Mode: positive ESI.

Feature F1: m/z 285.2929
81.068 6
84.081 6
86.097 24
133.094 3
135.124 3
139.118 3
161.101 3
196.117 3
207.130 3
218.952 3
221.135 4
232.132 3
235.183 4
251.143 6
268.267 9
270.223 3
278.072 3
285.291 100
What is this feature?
Ion formula C17H37N2O+; adduct and structure open. This scan alone may not settle the call. Retention 278 s.

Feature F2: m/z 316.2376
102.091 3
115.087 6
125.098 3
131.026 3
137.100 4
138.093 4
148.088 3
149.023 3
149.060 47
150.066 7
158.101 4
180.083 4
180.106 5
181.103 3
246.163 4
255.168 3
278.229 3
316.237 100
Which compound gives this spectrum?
Ion formula probably C17H31N3NaO+. This ion alone may not settle the call. Retention 278 s.

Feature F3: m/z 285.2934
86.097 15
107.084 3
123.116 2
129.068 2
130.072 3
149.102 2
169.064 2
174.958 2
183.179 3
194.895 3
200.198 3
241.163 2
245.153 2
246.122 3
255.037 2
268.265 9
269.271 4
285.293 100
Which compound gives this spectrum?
Ion formula C17H37N2O+; adduct and structure open. This scan alone may not settle the call. Retention 279 s.

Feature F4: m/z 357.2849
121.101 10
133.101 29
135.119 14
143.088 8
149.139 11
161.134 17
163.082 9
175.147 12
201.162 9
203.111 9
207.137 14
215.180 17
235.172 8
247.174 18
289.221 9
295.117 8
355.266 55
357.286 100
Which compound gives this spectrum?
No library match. Formula: undetermined. Neutral losses: C5H8 to 289.221. By mass alone: 149.139 C5H17N4O+. Retention 279 s.

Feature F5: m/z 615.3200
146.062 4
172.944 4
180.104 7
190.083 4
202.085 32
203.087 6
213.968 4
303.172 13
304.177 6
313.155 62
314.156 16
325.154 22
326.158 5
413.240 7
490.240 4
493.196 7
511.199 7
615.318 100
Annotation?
[M+Na]+ of C33H44N4O6; best candidate, uncertain: Urobilinogen, CCC1=C(C)C(Cc2[nH]c(Cc3[nH]c(CC4NC(=O)C(C)=C4CC)c(C)c3CCC(=O)O)c(CCC(=O)O)c2C)NC1=O. Retention 280 s.
Structure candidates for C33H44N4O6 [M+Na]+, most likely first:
Urobilinogen, CCC1=C(C)C(Cc2[nH]c(Cc3[nH]c(CC4NC(=O)C(C)=C4CC)c(C)c3CCC(=O)O)c(CCC(=O)O)c2C)NC1=O (0.65)
CCC1=C(C)C(Cc2[nH]c(Cc3[nH]c(CC4NC(=O)C(CC)=C4C)c(C)c3CCC(=O)O)c(CCC(=O)O)c2C)NC1=O (0.09)
other (0.26)

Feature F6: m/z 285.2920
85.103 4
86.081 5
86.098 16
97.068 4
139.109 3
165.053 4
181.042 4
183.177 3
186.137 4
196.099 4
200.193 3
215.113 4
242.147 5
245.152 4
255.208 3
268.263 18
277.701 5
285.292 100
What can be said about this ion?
Ion formula probably C17H37N2O+. Retention 280 s.

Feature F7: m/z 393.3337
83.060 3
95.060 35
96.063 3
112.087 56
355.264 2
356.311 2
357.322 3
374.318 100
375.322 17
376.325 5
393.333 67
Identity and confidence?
Ion formula probably C23H42N3O2+. The selected precursor is its M+1 isotope peak. Retention 280 s.

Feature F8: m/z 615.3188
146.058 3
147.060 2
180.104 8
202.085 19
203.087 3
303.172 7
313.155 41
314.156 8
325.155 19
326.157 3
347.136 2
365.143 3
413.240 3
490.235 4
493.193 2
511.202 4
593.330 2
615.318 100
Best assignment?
[M+Na]+ of C33H44N4O6; best candidate, uncertain: Urobilinogen, CCC1=C(C)C(Cc2[nH]c(Cc3[nH]c(CC4NC(=O)C(C)=C4CC)c(C)c3CCC(=O)O)c(CCC(=O)O)c2C)NC1=O. Retention 281 s.
Structure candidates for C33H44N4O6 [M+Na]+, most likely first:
Urobilinogen, CCC1=C(C)C(Cc2[nH]c(Cc3[nH]c(CC4NC(=O)C(C)=C4CC)c(C)c3CCC(=O)O)c(CCC(=O)O)c2C)NC1=O (0.53)
CCC1=C(C)C(Cc2[nH]c(Cc3[nH]c(CC4NC(=O)C(CC)=C4C)c(C)c3CCC(=O)O)c(CCC(=O)O)c2C)NC1=O (0.16)
other (0.31)
Annotated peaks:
615.318 C33H44N4NaO6+ (precursor)
146.058 C7H9NNaO+

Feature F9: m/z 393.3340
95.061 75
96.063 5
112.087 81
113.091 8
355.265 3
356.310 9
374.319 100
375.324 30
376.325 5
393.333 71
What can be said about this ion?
Ion formula probably C23H42N3O2+. The selected precursor is its M+1 isotope peak. Retention 281 s.

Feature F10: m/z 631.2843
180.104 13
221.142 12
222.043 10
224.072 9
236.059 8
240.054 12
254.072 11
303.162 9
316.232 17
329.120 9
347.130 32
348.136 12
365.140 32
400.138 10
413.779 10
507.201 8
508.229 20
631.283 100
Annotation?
Ion formula probably C33H44KN4O6+. This ion alone may not settle the call. Retention 281 s.
Annotated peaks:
631.283 C33H44KN4O6+ (precursor)
508.229 C31H35KNO3+
303.162 C19H19N4+
236.059 C12H11KN3+
224.072 C14H10NO2+
222.043 C11H9KN3+

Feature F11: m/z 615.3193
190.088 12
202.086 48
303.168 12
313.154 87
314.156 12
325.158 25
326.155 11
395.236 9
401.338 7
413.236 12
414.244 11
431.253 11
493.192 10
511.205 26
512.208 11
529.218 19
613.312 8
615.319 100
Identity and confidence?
[M+Na]+ of C33H44N4O6; best candidate, uncertain: Urobilinogen, CCC1=C(C)C(Cc2[nH]c(Cc3[nH]c(CC4NC(=O)C(C)=C4CC)c(C)c3CCC(=O)O)c(CCC(=O)O)c2C)NC1=O. Class: Tetrapyrroles and derivatives. Retention 283 s.
Structure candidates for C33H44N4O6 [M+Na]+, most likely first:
Urobilinogen, CCC1=C(C)C(Cc2[nH]c(Cc3[nH]c(CC4NC(=O)C(C)=C4CC)c(C)c3CCC(=O)O)c(CCC(=O)O)c2C)NC1=O (0.61)
CCC1=C(C)C(Cc2[nH]c(Cc3[nH]c(CC4NC(=O)C(CC)=C4C)c(C)c3CCC(=O)O)c(CCC(=O)O)c2C)NC1=O (0.07)
other (0.32)
Annotated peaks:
511.205 C30H32NaO6+
202.086 C12H12NO2+

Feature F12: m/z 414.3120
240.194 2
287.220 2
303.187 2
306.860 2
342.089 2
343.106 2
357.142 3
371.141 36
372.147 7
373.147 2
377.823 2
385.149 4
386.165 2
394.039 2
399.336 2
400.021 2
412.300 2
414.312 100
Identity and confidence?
Ion formula probably C23H41N3NaO2+. This ion alone may not settle the call. Retention 283 s.

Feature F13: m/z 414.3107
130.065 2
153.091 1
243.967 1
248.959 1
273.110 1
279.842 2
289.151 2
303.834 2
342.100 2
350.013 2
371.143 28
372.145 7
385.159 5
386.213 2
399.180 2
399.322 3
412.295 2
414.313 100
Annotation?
Ion formula C23H41N3NaO2+; adduct and structure open. This ion alone may not settle the call. Retention 284 s.

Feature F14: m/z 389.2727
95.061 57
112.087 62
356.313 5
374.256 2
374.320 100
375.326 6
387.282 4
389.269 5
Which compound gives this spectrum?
Ion formula probably C24H37O4+. This scan alone may not settle the call. Some main peaks are unassigned, so the spectrum may be mixed. Retention 285 s.

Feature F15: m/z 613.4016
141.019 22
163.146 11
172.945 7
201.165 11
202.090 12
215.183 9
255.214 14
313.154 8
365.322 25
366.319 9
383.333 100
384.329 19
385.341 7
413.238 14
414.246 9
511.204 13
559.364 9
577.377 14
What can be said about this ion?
Ion formula C33H57O10+; adduct and structure open. This scan alone may not settle the call. Retention 289 s.
Annotated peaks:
577.377 C33H53O8+ (2 H2O lost)
559.364 C33H51O7+ (3 H2O lost)
413.238 C18H37O10+
383.333 C27H43O+
201.165 C15H21+
141.019 C6H5O4+

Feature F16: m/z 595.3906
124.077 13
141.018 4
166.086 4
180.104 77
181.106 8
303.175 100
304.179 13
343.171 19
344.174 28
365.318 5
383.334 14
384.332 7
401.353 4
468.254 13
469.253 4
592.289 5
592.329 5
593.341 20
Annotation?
Ion formula C33H55O9+; adduct and structure open. This scan alone may not settle the call. Some main peaks are unassigned, so the spectrum may be mixed. Retention 289 s.

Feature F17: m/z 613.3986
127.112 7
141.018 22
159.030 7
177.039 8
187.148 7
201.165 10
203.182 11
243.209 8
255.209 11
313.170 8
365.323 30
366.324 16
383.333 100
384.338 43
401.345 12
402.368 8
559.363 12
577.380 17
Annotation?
[M+H]+ of C33H56O10; a weak lead is cholestane-3,7,12,25-tetrol-3-glucuronide, CC(CCCC(C)(C)O)C1CCC2C3C(O)CC4CC(OC5OC(C(=O)O)C(O)C(O)C5O)CCC4(C)C3CC(O)C12C or something close to it. Class: Steroids and steroid derivatives. Retention 290 s.
Structure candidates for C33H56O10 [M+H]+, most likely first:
cholestane-3,7,12,25-tetrol-3-glucuronide, CC(CCCC(C)(C)O)C1CCC2C3C(O)CC4CC(OC5OC(C(=O)O)C(O)C(O)C5O)CCC4(C)C3CC(O)C12C (0.20)
other (0.80)
Annotated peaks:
559.363 C33H51O7+ (3 H2O lost)
401.345 C27H45O2+
383.333 C27H43O+
255.209 C19H27+
243.209 C18H27+
201.165 C15H21+
187.148 C14H19+
177.039 C6H9O6+
159.030 C6H7O5+
141.018 C6H5O4+
127.112 C8H15O+

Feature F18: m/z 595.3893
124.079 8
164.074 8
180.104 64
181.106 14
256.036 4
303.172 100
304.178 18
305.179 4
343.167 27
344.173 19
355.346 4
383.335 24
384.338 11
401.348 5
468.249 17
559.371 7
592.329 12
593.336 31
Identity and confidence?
Ion formula C33H55O9+; adduct and structure open. This scan alone may not settle the call. Some main peaks are unassigned, so the spectrum may be mixed. Retention 290 s.

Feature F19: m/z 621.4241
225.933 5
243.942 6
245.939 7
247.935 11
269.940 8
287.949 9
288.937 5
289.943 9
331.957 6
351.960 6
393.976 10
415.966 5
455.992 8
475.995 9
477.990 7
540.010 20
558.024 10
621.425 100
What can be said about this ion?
Ion formula probably C30H62NaO11+. This ion alone may not settle the call. Retention 292 s.

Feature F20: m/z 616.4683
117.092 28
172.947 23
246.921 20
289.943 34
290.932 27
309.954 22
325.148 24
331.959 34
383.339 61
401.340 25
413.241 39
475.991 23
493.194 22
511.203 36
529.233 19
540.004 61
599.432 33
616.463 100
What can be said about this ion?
Ion formula C30H66NO11+; adduct and structure open. This scan alone may not settle the call. Some main peaks are unassigned, so the spectrum may be mixed. Retention 292 s.

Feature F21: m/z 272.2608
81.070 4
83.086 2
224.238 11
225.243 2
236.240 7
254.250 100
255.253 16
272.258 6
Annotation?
Ion formula C16H34NO2+; adduct and structure open. This scan alone may not settle the call. Retention 292 s.

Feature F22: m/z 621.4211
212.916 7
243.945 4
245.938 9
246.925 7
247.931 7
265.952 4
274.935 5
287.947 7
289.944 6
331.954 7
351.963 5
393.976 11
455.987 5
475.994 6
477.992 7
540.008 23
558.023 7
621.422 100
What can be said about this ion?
Ion formula C30H62NaO11+; adduct and structure open. This ion alone may not settle the call. Retention 293 s.

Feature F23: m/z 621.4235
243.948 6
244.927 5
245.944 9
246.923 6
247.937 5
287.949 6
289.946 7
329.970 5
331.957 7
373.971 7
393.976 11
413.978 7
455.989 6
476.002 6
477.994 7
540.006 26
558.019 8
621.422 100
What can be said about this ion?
Ion formula probably C30H62NaO11+. This ion alone may not settle the call. Retention 293 s.

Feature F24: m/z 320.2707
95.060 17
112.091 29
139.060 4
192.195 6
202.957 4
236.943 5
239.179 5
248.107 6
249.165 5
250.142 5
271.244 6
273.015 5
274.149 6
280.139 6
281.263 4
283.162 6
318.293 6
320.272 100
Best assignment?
C19H34N3O+; most likely C19H33N3O as [M+H]+. No structure assigned. Retention 294 s.

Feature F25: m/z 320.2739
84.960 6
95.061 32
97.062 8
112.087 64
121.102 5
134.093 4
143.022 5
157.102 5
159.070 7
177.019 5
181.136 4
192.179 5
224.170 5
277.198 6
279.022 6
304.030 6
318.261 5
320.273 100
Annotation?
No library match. Formula: undetermined. By mass alone: 95.061 C5H7N2+. Retention 295 s.

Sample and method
Organism: Homo sapiens
Acquired on: impact
Preparation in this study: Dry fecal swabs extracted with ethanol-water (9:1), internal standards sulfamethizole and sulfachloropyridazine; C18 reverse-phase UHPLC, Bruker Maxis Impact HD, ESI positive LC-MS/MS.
Extract: ethanol-water (9:1)
Material: feces
Clinical group: healthy
Time: day 2
Method: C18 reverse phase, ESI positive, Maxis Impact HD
Dataset: Malawi Legume Study
